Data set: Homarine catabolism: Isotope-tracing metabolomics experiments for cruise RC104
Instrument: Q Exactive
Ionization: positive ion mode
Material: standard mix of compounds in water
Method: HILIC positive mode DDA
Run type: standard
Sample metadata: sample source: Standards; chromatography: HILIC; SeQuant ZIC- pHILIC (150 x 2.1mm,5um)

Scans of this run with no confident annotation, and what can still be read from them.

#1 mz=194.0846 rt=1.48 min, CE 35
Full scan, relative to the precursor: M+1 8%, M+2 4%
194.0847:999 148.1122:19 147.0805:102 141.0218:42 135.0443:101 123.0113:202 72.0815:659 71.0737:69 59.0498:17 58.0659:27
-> Best ion formula, uncertain: C7H16NO3S+. Confidence 0.77.

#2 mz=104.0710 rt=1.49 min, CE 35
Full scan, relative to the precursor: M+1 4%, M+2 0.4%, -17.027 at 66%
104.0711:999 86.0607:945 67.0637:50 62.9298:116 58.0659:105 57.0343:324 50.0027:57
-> Likely 3-aminoisobutanoic acid, CC(CN)C(=O)O (C4H9NO2, [M+H]+). Confidence 0.79.
Ranked candidates for C4H9NO2 [M+H]+: 3-aminoisobutanoic acid, CC(CN)C(=O)O, p=0.79 | other, p=0.21

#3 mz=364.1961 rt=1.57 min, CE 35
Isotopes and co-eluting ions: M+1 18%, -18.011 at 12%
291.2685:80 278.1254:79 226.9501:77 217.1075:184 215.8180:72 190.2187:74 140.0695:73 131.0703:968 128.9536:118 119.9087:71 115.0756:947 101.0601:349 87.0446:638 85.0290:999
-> [M+NH4]+ of C16H26O8; best candidate, uncertain: C=CC(=O)OCCOCCOCCOCCOCCOC(=O)C=C. This scan alone may not settle the call. Confidence 0.64.
Ranked candidates for C16H26O8 [M+NH4]+: C=CC(=O)OCCOCCOCCOCCOCCOC(=O)C=C, p=0.64 | other, p=0.36

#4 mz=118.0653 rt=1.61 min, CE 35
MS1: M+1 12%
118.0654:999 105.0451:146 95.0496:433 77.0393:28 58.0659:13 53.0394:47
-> Best ion formula, uncertain: C8H8N+.

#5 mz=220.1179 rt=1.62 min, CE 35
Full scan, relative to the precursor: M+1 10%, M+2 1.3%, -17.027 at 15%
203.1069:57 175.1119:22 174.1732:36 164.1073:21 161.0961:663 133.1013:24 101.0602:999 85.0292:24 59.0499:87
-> Best ion formula, uncertain: C9H18NO5+. Confidence 0.59.

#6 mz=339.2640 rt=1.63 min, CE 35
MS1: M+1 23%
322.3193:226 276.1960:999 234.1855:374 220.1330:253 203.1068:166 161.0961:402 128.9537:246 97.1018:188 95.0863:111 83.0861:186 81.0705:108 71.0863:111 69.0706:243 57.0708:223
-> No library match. No confident formula. Small ions: 97.1018 C7H13+, 95.0863 C7H11+, 83.0861 C6H11+.

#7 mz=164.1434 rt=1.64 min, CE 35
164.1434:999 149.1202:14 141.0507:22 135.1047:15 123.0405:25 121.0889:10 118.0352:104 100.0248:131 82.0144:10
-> Best ion formula, uncertain: C11H18N+. The call may need more than this one scan. The spectrum may be mixed.

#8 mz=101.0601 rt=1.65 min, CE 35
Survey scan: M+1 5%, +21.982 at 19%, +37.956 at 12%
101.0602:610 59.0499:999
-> Best ion formula, uncertain: C5H9O2+. This scan alone may not settle the call. Confidence 0.75.
Ranked candidates for C5H8O2 [M+H]+: Allyl acetate, C=CCOC(C)=O, p=0.23 | CCC(=O)C(C)=O, p=0.06 | 3-propyloxiran-2-one, CCCC1OC1=O, p=0.05 | other, p=0.66

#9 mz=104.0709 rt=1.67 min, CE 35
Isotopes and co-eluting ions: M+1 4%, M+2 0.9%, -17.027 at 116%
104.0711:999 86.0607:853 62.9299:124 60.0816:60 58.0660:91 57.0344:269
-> Likely 3-aminoisobutanoic acid, CC(CN)C(=O)O (C4H9NO2, [M+H]+). Confidence 0.79.
Ranked candidates for C4H9NO2 [M+H]+: 3-aminoisobutanoic acid, CC(CN)C(=O)O, p=0.79 | other, p=0.21

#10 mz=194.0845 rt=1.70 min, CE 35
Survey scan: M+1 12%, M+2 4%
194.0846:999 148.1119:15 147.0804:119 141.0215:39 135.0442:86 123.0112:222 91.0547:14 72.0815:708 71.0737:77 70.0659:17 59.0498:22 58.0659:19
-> Best ion formula, uncertain: C7H16NO3S+. Confidence 0.77.

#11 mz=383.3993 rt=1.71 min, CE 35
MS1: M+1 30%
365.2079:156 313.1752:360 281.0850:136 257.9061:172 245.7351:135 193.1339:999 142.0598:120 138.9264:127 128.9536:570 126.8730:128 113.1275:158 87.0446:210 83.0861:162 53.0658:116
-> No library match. No confident formula. Small ions: 87.0446 C4H7O2+, 83.0861 C6H11+.

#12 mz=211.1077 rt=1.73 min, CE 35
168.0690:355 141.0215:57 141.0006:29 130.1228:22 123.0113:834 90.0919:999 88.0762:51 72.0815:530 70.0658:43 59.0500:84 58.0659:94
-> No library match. No confident formula. Small ions: 90.0919 C4H12NO+, 88.0762 C4H10NO+, 72.0815 C4H10N+. The spectrum may be mixed.

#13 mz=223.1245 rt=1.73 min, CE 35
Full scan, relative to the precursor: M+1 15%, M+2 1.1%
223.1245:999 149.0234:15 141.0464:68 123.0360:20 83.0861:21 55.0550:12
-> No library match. No confident formula. Small ions: 83.0861 C6H11+.

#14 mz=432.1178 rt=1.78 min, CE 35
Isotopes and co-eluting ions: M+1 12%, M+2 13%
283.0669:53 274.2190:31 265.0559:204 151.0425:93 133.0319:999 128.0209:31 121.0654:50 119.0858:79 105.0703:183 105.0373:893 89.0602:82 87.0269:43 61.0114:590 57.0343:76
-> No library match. No confident formula. Small ions: 119.0858 C9H11+, 105.0703 C8H9+, 89.0602 C4H9O2+.

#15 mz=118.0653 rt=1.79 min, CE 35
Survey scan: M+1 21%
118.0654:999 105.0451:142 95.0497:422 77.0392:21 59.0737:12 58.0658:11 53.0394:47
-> Best ion formula, uncertain: C8H8N+.

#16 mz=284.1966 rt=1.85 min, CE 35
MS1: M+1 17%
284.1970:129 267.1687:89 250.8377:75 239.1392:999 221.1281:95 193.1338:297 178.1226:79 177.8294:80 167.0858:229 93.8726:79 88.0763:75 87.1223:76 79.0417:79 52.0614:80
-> Best ion formula, uncertain: C14H26N3O3+. Another ion of the same compound would help confirm this. Confidence 0.81.

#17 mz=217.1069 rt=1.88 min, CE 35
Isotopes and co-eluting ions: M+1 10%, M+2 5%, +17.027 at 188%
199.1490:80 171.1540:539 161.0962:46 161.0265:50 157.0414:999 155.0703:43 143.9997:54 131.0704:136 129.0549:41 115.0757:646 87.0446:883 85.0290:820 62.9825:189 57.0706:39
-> Composition C10H17O5+; not identified further. This scan alone may not settle the call. Confidence 0.97.

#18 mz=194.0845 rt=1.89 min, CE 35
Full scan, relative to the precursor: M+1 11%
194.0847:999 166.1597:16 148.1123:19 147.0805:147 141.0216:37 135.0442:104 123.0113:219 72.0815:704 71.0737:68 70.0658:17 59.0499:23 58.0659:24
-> Best ion formula, uncertain: C7H16NO3S+. Confidence 0.77.

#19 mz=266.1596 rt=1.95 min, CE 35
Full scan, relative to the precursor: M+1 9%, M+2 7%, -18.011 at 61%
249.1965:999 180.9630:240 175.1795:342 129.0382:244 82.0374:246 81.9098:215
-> Composition C11H24NO6+; not identified further. This scan alone may not settle the call. Much of the strong signal is not assigned to this ion.

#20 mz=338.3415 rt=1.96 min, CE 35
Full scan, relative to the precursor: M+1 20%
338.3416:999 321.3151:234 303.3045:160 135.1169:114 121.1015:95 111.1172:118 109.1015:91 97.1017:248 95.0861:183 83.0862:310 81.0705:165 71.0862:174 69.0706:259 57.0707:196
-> Likely the lipid FA 22:1 amide (C22H43NO, [M+H]+). Confidence 0.85.

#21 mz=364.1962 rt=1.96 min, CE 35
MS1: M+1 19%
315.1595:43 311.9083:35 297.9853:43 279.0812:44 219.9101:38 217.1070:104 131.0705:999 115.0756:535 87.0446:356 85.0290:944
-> Best ion formula, uncertain: C16H30NO8+. Another ion of the same compound would help confirm this. Confidence 0.87.

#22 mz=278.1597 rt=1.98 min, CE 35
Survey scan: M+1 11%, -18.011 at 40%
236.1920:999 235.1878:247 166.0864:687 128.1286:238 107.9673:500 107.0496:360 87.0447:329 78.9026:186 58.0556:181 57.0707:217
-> Best ion formula, uncertain: C12H24NO6+. Another ion of the same compound would help confirm this. Much of the strong signal is not assigned to this ion.

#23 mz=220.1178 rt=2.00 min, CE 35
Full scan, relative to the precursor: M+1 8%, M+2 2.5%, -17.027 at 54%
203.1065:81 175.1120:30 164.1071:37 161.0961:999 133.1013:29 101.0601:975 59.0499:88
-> Best ion formula, uncertain: C9H18NO5+. Much of the strong signal is not assigned to this ion.

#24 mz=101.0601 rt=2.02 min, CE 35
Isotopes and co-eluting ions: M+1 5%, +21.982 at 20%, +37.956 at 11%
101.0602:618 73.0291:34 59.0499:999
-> Best ion formula, uncertain: C5H9O2+. Confidence 0.77.
Ranked candidates for C5H8O2 [M+H]+: Allyl acetate, C=CCOC(C)=O, p=0.33 | CCC(=O)C(C)=O, p=0.03 | other, p=0.64

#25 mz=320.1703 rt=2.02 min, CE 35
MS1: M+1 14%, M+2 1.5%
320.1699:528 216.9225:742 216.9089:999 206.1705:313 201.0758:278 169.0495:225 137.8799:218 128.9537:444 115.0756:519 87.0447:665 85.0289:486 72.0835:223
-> Composition C14H26NO7+; not identified further. This scan alone may not settle the call. Much of the strong signal is not assigned to this ion.

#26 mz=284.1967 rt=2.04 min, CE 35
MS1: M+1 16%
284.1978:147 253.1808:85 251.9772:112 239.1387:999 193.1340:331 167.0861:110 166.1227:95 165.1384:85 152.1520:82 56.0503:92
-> Best ion formula, uncertain: C14H26N3O3+. This scan alone may not settle the call.

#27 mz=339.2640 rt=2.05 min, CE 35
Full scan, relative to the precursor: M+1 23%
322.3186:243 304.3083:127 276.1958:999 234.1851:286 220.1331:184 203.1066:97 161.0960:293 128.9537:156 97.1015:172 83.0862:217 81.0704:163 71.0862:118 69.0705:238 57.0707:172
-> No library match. No confident formula. Small ions: 97.1015 C7H13+, 83.0862 C6H11+, 69.0705 C5H9+.

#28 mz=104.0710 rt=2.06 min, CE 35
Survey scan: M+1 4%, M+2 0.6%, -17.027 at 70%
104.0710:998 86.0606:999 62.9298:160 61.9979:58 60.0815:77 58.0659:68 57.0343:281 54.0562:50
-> Likely 3-aminoisobutanoic acid, CC(CN)C(=O)O (C4H9NO2, [M+H]+). Confidence 0.78.
Ranked candidates for C4H9NO2 [M+H]+: 3-aminoisobutanoic acid, CC(CN)C(=O)O, p=0.78 | other, p=0.22

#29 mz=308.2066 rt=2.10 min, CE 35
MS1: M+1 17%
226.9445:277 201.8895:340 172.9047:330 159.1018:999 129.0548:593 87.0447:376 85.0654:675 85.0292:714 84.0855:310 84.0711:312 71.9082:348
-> C14H30NO6+; most likely C14H26O6 as [M+NH4]+. No structure assigned. This scan alone may not settle the call. Confidence 0.89.
Ranked candidates for C14H26O6 [M+NH4]+: 2-[2-(2-butoxyethoxy)ethoxy]ethyl 3-oxobutanoate, CCCCOCCOCCOCCOC(=O)CC(C)=O, p=0.15 | other, p=0.85
